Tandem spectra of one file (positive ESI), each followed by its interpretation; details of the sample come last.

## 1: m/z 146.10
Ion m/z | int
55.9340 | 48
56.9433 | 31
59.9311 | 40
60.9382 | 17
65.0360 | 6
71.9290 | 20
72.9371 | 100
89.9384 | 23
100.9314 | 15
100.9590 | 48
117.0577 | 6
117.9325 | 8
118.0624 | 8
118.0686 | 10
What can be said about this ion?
Reads as inorganic or metal-containing ion. Confidence 0.80. RT = 22 s

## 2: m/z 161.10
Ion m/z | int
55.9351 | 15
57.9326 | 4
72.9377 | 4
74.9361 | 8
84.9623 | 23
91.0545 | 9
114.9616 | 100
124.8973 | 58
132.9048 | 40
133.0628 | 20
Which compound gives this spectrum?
Reads as inorganic or metal-containing ion. This scan alone may not settle the call. Confidence 0.78. RT = 22 s

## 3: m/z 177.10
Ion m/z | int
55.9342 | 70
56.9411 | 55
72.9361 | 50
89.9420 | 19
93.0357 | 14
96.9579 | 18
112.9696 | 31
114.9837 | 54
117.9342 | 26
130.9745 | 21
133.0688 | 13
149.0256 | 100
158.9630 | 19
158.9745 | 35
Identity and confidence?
Reads as inorganic or metal-containing ion. Confidence 0.80. RT = 22 s

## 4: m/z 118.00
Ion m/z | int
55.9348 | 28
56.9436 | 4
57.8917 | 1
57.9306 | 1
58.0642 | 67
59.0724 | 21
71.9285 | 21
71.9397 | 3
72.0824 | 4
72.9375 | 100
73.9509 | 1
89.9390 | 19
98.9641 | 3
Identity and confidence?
Reads as inorganic or metal-containing ion. Confidence 0.80. RT = 22 s

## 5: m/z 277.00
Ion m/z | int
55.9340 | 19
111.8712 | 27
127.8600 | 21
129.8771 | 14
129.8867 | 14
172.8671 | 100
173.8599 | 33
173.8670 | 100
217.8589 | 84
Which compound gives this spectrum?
Reads as inorganic or metal-containing ion. Confidence 0.80. RT = 22 s

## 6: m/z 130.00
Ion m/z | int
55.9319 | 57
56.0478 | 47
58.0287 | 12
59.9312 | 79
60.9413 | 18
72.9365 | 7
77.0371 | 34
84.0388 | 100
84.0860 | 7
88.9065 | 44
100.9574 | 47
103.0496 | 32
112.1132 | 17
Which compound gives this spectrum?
Reads as inorganic or metal-containing ion. This scan alone may not settle the call. Confidence 0.78. RT = 23 s

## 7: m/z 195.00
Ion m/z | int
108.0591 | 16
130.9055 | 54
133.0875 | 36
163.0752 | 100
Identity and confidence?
Reads as inorganic or metal-containing ion. This scan alone may not settle the call. Confidence 0.78. RT = 23 s

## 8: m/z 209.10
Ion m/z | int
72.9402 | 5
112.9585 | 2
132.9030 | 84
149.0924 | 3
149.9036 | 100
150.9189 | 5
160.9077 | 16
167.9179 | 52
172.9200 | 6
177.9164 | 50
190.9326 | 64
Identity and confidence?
Reads as inorganic or metal-containing ion. Confidence 0.80. RT = 23 s

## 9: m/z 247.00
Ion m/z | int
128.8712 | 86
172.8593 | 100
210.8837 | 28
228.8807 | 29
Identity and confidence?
Reads as inorganic or metal-containing ion. Confidence 0.80. RT = 23 s

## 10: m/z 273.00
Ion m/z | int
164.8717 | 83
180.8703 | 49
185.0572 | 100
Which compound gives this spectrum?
Reads as inorganic or metal-containing ion. This scan alone may not settle the call. Confidence 0.78. RT = 23 s

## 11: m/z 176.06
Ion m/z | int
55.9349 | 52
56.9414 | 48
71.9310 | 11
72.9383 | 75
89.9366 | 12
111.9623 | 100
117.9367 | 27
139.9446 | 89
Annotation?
Reads as inorganic or metal-containing ion. Confidence 0.80. RT = 24 s

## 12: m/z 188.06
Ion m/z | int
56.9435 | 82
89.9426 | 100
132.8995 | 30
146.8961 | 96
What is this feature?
Reads as inorganic or metal-containing ion. This scan alone may not settle the call. Confidence 0.78. RT = 24 s

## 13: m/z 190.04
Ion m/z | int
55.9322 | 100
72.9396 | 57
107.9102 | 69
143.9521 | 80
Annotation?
Reads as inorganic or metal-containing ion. This scan alone may not settle the call. Confidence 0.78. RT = 24 s

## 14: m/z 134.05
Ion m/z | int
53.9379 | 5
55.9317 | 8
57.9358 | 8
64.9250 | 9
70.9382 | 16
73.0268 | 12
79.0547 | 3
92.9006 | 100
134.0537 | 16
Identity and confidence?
Reads as inorganic or metal-containing ion. Confidence 0.80. RT = 24 s

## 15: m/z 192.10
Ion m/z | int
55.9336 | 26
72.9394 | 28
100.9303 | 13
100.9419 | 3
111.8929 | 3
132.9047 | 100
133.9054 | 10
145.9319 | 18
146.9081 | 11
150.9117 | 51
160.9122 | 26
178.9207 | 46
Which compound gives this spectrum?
Reads as inorganic or metal-containing ion. Confidence 0.80. RT = 24 s

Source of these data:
Species: Mus musculus
Instrument: ABI Sciex 5600 TripleTOF
Study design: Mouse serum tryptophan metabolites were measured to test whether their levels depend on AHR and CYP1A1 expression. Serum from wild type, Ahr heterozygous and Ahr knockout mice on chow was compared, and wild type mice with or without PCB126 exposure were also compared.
Genotype: Ahr heterozygous (Ahr+/-)
Material: serum
Treatment: none (chow diet)
Run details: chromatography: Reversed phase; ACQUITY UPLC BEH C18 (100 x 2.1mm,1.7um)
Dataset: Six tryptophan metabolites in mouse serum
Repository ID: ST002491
